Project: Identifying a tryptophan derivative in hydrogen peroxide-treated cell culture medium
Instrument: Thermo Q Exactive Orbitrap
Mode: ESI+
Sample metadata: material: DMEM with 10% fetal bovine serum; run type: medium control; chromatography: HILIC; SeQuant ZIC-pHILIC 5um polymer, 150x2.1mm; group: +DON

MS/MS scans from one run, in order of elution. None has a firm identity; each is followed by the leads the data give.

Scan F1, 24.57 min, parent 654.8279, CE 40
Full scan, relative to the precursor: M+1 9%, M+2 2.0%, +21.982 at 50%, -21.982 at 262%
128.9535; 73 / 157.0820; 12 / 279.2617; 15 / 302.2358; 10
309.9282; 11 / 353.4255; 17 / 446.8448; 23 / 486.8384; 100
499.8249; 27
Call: Reads as inorganic or metal-containing ion.

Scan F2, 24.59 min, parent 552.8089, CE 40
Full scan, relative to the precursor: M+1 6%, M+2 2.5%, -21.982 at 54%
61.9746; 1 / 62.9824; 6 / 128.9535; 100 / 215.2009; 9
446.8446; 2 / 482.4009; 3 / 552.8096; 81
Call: Reads as inorganic or metal-containing ion.

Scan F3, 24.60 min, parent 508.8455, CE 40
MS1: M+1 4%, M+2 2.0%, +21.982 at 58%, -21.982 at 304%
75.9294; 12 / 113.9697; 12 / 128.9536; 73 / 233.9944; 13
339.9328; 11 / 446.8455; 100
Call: Reads as inorganic or metal-containing ion.

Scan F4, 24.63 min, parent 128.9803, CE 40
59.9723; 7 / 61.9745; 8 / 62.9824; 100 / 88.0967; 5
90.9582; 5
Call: Reads as inorganic or metal-containing ion. The spectrum may be mixed.

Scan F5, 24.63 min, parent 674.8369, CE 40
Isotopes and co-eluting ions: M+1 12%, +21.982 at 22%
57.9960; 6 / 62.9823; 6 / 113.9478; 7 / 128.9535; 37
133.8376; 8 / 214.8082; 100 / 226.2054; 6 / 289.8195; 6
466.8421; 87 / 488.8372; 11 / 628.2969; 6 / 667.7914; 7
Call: Reads as inorganic or metal-containing ion.

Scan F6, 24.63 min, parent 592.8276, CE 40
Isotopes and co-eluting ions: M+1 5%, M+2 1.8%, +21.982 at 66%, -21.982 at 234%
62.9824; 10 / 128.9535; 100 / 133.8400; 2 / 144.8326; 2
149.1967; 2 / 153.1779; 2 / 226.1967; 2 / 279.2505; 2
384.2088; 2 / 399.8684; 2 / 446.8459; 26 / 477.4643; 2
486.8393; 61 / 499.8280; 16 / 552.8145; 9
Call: Reads as inorganic or metal-containing ion.

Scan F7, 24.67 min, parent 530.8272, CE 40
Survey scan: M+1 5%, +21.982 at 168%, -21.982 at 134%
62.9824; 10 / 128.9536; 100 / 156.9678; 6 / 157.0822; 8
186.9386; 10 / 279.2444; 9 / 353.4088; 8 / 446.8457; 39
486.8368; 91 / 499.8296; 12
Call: Reads as inorganic or metal-containing ion.

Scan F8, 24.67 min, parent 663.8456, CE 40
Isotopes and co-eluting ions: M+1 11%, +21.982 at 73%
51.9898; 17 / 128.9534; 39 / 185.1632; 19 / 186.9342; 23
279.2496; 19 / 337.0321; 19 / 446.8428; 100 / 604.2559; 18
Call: Reads as inorganic or metal-containing ion.

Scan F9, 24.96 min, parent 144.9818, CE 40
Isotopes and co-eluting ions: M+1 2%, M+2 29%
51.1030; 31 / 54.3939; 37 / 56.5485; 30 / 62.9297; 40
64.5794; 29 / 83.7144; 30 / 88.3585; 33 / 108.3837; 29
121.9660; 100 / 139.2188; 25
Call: Reads as inorganic or metal-containing ion.

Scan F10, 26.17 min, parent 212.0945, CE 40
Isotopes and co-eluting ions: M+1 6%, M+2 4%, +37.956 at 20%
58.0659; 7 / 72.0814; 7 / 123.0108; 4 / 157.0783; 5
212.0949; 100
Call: Main product ions: 123.0108 C3H7O3S+, 72.0814 C4H10N+, 58.0659 C3H8N+. Best ion formula, uncertain: C7H18NO4S+.
Ranked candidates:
- C[N+](C)(CCO)CCCS(=O)(=O)[O-] as [M+H]+, p=0.29
- CC(O)[N+](C)(C)CCCS(=O)(=O)O as [M]+ (in silico), p=0.08
- other, p=0.63

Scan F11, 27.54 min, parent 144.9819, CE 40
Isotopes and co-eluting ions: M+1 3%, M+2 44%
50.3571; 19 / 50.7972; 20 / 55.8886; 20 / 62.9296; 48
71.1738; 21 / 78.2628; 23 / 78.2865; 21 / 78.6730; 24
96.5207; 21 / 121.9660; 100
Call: Reads as inorganic or metal-containing ion.

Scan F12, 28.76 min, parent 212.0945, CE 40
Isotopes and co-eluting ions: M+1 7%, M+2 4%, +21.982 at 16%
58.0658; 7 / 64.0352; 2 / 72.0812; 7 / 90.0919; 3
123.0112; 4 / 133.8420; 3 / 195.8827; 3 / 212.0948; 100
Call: Peaks explained: 123.0112 C3H7O3S+, 90.0919 C4H12NO+, 72.0812 C4H10N+, 58.0658 C3H8N+. Best ion formula, uncertain: C7H18NO4S+.
Ranked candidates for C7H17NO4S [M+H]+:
- C[N+](C)(CCO)CCCS(=O)(=O)[O-], p=0.27
- other, p=0.73

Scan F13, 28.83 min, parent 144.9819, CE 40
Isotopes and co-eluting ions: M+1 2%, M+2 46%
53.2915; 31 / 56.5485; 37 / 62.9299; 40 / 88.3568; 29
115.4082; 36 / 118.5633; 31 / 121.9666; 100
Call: Reads as inorganic or metal-containing ion.
